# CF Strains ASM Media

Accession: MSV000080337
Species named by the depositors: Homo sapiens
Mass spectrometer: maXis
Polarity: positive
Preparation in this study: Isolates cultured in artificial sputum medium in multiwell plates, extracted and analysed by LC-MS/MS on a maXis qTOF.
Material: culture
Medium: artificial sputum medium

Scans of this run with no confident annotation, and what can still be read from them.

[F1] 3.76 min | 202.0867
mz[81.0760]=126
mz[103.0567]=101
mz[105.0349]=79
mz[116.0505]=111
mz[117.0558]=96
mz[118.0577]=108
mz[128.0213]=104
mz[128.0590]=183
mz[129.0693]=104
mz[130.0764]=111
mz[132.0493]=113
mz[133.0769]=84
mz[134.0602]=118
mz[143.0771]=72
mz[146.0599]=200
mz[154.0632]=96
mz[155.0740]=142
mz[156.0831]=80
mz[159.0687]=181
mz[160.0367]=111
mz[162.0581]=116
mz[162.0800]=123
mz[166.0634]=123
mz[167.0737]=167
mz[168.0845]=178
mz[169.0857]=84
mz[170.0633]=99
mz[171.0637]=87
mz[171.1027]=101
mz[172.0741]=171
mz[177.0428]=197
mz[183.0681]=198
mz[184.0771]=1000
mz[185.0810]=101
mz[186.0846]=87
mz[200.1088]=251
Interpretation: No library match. Tentative formulas, best first: C12H12NO2+ 0.96. If right, neutral C12H11NO2, [M+H]+. Assuming C12H12NO2+: fragments: 184.0771 C12H10NO+, 146.0599 C9H8NO+, 134.0602 C8H8NO+, 129.0693 C10H9+, 116.0505 C8H6N+, 105.0349 C7H5O+. Neutral losses: H2O to 184.0771.

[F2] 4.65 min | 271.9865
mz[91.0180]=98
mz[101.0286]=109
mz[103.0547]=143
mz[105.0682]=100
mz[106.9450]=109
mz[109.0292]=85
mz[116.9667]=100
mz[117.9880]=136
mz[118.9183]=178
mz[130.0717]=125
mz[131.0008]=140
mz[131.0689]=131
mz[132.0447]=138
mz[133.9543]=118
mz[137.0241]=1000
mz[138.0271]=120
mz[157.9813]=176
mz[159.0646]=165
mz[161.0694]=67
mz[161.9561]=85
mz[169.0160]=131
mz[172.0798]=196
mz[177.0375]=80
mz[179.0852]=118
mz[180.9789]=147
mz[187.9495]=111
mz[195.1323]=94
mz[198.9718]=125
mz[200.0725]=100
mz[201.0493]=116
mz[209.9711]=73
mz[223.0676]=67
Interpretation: Tentatively Pyoluteorin, O=C(c1cc(Cl)c(Cl)[nH]1)c1c(O)cccc1O (C11H7Cl2NO3, [M+H]+). Much of the strong signal is not assigned to this ion.

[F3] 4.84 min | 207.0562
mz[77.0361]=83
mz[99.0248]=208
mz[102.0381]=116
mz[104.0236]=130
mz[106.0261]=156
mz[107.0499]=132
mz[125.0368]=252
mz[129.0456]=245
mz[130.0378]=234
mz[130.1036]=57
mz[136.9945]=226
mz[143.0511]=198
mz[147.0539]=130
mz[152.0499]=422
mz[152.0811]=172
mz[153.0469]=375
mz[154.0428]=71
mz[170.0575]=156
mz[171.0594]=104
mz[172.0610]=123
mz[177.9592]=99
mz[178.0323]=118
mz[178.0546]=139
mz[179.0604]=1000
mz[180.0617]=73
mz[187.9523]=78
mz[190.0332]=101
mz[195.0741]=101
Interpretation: Best ion formula, uncertain: C13H7N2O+. Much of the strong signal is not assigned to this ion.
